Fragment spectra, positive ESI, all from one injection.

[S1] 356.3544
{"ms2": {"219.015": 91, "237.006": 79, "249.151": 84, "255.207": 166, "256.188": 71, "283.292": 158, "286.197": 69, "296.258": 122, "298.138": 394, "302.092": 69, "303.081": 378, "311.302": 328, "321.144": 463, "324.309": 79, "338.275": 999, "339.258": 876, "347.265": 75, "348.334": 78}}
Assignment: Ion formula probably C22H46NO2+. Some main peaks are unassigned, so the spectrum may be mixed. RT = 145 s

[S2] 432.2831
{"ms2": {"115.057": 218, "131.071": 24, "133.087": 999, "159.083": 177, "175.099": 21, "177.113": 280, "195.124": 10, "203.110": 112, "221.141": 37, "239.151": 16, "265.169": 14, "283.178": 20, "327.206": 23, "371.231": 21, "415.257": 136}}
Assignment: Likely Nonaethylene glycol, OCCOCCOCCOCCOCCOCCOCCOCCOCCO (C18H38O10, [M+NH4]+). Class: Organooxygen compounds. RT = 147 s.
Peak assignments: 133.087 C6H13O3+ (piece *CCOCCOCCO); 177.113 C8H17O4+ (piece *CCOCCOCCOCCO); 415.257 C18H39O10+
Candidates for C18H38O10 [M+NH4]+, with the chance of each: Nonaethylene glycol, OCCOCCOCCOCCOCCOCCOCCOCCOCCO, p=0.90; other, p=0.10

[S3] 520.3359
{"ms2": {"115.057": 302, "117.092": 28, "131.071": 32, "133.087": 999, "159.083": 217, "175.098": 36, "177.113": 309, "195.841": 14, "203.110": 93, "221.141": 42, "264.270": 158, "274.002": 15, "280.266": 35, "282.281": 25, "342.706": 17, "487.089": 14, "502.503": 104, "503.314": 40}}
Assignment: Likely undecaethylene glycol, OCCOCCOCCOCCOCCOCCOCCOCCOCCOCCOCCO (C22H46O12, [M+NH4]+). Class: Organooxygen compounds. RT = 148 s.
Peak assignments: 133.087 C6H13O3+ (piece *CCOCCOCCO); 177.113 C8H17O4+ (piece *CCOCCOCCOCCO); 264.270 C18H34N+
Candidates for C22H46O12 [M+NH4]+, with the chance of each: undecaethylene glycol, OCCOCCOCCOCCOCCOCCOCCOCCOCCOCCOCCO, p=0.80; other, p=0.20

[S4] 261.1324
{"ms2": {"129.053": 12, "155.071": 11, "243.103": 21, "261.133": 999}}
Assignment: Ion formula probably C10H22NaO6+. This ion alone may not settle the call. RT = 150 s.
Peak assignments: 129.053 C4H10NaO3+; 155.071 C8H11O3+; 261.133 C10H22NaO6+ precursor

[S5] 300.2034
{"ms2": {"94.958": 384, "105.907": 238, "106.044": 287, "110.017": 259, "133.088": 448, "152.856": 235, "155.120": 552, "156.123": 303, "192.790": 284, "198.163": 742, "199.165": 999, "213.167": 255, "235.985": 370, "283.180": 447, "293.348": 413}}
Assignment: Ion formula probably C12H30NO7+. This scan alone may not settle the call. RT = 152 s

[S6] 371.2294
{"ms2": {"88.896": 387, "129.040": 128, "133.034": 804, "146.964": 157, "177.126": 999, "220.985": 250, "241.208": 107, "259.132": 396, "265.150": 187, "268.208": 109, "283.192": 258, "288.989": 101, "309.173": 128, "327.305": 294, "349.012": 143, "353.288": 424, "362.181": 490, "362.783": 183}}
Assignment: Ion formula probably C16H35O9+. This scan alone may not settle the call. Some main peaks are unassigned, so the spectrum may be mixed. RT = 153 s

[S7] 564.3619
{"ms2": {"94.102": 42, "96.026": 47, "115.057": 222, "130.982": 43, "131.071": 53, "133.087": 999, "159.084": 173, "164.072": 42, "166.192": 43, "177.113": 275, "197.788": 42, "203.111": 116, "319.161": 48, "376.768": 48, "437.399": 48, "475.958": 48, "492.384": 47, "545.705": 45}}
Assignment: Likely dodecaethylene glycol, OCCOCCOCCOCCOCCOCCOCCOCCOCCOCCOCCOCCO (C24H50O13, [M+NH4]+). Class: Organooxygen compounds. This scan alone may not settle the call. RT = 154 s.
Peak assignments: 131.071 C6H11O3+; 133.087 C6H13O3+ (piece *CCOCCOCCO); 164.072 C9H10NO2+; 177.113 C8H17O4+ (piece *CCOCCOCCOCCO)
Candidates for C24H50O13 [M+NH4]+, with the chance of each: dodecaethylene glycol, OCCOCCOCCOCCOCCOCCOCCOCCOCCOCCOCCOCCO, p=0.85; other, p=0.15

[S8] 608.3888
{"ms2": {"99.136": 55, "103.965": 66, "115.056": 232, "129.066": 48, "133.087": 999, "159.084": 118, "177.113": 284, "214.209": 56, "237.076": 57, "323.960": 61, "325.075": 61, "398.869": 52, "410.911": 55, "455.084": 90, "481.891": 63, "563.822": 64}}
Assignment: Likely HO-PEG13-OH, OCCOCCOCCOCCOCCOCCOCCOCCOCCOCCOCCOCCOCCO (C26H54O14, [M+NH4]+). Class: Organooxygen compounds. RT = 155 s.
Peak assignments: 133.087 C6H13O3+ (piece *CCOCCOCCO); 177.113 C8H17O4+ (piece *CCOCCOCCOCCO); 237.076 C12H13O5+
Candidates for C26H54O14 [M+NH4]+, with the chance of each: HO-PEG13-OH, OCCOCCOCCOCCOCCOCCOCCOCCOCCOCCOCCOCCOCCO, p=0.80; other, p=0.20

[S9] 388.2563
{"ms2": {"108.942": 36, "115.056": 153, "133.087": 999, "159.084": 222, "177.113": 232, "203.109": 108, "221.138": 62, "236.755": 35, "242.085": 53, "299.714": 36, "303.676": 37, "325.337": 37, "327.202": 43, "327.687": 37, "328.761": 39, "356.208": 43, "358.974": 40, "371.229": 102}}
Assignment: Likely Octaethylene glycol, OCCOCCOCCOCCOCCOCCOCCOCCO (C16H34O9, [M+NH4]+). This scan alone may not settle the call. RT = 157 s.
Peak assignments: 133.087 C6H13O3+ (piece *CCOCCOCCO); 177.113 C8H17O4+ (piece *CCOCCOCCOCCO); 327.202 C14H31O8+ (piece *OCCOCCOCCOCCOCCOCCOCCO); 371.229 C16H35O9+
Candidates for C16H34O9 [M+NH4]+, with the chance of each: Octaethylene glycol, OCCOCCOCCOCCOCCOCCOCCOCCO, p=0.72; other, p=0.28

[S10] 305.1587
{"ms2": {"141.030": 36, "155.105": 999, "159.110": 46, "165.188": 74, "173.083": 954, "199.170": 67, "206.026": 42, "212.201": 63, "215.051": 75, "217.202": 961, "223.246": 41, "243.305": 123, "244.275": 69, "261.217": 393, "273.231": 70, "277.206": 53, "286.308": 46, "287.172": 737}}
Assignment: Ion formula C12H26NaO7+; adduct and structure open. This ion alone may not settle the call. Some main peaks are unassigned, so the spectrum may be mixed. RT = 161 s

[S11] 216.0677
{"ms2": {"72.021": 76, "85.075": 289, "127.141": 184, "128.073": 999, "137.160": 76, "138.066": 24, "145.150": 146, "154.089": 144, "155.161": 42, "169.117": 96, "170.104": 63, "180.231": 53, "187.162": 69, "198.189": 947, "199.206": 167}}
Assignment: Ion formula probably C7H15NNaO3S+. This scan alone may not settle the call. Some main peaks are unassigned, so the spectrum may be mixed. RT = 165 s

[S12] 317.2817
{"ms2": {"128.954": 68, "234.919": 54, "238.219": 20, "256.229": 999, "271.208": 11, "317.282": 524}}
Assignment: C17H37N2O3+; most likely C17H36N2O3 as [M+H]+. No structure assigned. This scan alone may not settle the call. RT = 168 s.
Peak assignments: 256.229 C15H30NO2+; 317.282 C17H37N2O3+ precursor
Candidates for C17H36N2O3 [M+H]+, with the chance of each: O=C(CCCCCCCCCCCO)NCCCNCCO (in silico), p=0.06; CCCCCCCCCC(O)CC(=O)NCCCNCCO (in silico), p=0.06; other, p=0.88

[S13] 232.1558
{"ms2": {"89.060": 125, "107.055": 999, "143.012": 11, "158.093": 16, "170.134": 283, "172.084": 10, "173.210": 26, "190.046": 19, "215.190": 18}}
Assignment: Ion formula probably C11H22NO4+. Some main peaks are unassigned, so the spectrum may be mixed. RT = 169 s

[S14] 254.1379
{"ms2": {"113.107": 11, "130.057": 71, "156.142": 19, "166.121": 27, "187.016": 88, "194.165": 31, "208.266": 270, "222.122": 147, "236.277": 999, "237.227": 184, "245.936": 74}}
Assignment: Ion formula probably C11H21NNaO4+. This ion alone may not settle the call. Some main peaks are unassigned, so the spectrum may be mixed. RT = 171 s

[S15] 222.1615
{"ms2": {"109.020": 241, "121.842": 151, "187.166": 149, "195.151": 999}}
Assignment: Ion formula probably C12H20N3O+. This scan alone may not settle the call. RT = 172 s.
Peak assignments: 195.151 C11H19N2O+

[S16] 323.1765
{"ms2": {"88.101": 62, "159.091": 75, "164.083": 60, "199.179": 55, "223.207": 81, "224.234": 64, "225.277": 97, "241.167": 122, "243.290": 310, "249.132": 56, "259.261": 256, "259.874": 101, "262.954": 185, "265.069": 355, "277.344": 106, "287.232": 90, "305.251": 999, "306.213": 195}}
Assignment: Ion formula probably C20H23N2O2+. This scan alone may not settle the call. Some main peaks are unassigned, so the spectrum may be mixed. RT = 174 s

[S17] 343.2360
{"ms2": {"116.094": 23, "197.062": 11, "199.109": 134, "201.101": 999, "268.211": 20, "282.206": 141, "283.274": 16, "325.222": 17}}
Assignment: Candidate ion formulas, none certain: C16H31N4O4+ (score 0.67, explains 57%). Top candidate: [M+H]+ of C16H30N4O4. RT = 176 s

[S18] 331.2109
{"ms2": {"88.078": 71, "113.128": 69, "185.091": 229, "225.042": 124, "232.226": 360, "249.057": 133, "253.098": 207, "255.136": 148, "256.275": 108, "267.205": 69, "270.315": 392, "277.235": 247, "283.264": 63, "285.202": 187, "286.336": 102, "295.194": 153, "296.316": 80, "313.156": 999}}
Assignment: Ion formula probably C15H32NaO6+. This ion alone may not settle the call. Some main peaks are unassigned, so the spectrum may be mixed. RT = 179 s

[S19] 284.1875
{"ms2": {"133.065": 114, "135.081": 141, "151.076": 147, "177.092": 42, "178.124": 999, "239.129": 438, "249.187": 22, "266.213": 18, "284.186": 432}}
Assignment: Candidate ion formulas, none certain: C15H26NO4+ (score 0.68, explains 85%). Under C15H26NO4+: assigned ions: 239.129 C13H19O4+, 178.124 C11H16NO+, 151.076 C9H11O2+, 135.081 C9H11O+, 133.065 C9H9O+. Precursor loses C2H7N to 239.129. RT = 182 s

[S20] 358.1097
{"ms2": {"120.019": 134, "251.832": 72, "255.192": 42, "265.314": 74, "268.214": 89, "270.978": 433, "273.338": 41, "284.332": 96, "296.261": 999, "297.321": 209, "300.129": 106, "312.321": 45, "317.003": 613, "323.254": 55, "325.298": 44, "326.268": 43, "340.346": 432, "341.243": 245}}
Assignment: Ion formula probably C16H22Cl2N3O2+. This scan alone may not settle the call. Some main peaks are unassigned, so the spectrum may be mixed. RT = 183 s

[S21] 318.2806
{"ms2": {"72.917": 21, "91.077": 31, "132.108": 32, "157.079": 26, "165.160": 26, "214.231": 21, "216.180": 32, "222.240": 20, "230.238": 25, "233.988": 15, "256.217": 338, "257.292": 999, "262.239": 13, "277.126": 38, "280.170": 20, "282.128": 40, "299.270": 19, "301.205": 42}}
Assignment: Ion formula probably C21H36NO+. This scan alone may not settle the call. Some main peaks are unassigned, so the spectrum may be mixed. RT = 192 s

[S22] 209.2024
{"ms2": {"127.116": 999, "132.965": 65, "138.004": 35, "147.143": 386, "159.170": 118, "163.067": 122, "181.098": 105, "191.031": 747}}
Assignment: Ion formula probably C13H25N2+. This scan alone may not settle the call. Some main peaks are unassigned, so the spectrum may be mixed. RT = 200 s

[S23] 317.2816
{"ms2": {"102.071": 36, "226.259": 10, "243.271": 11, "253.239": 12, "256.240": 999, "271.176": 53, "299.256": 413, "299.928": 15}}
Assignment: C17H37N2O3+; most likely C17H36N2O3 as [M+H]+. No structure assigned. This scan alone may not settle the call. RT = 200 s.
Candidates for C17H36N2O3 [M+H]+, with the chance of each: O=C(CCCCCCCCCCCO)NCCCNCCO (in silico), p=0.06; CCCCCCCCCC(O)CC(=O)NCCCNCCO (in silico), p=0.06; other, p=0.88

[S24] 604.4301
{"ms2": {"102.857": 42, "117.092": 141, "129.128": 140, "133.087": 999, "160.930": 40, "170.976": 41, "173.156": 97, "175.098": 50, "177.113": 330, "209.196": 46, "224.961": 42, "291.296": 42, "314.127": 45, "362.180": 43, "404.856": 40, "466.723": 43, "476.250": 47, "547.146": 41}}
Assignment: Fragments with one fitting formula: 133.087 C6H13O3+, 129.128 C8H17O+, 117.092 C6H13O2+. Possible markers: 133.087 (polyethylene glycol unit). RT = 203 s

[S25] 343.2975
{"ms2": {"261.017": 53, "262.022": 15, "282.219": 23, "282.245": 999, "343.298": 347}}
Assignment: Ion formula probably C19H39N2O3+. RT = 204 s.
Peak assignments: 282.245 C17H32NO2+; 343.298 C19H39N2O3+ precursor

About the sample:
Organism: Homo sapiens
Acquired on: LTQ Orbitrap Velos
This injection: time: 48 h; treatment: GFP plasmid; material: cells; strain: HEK293T
Title: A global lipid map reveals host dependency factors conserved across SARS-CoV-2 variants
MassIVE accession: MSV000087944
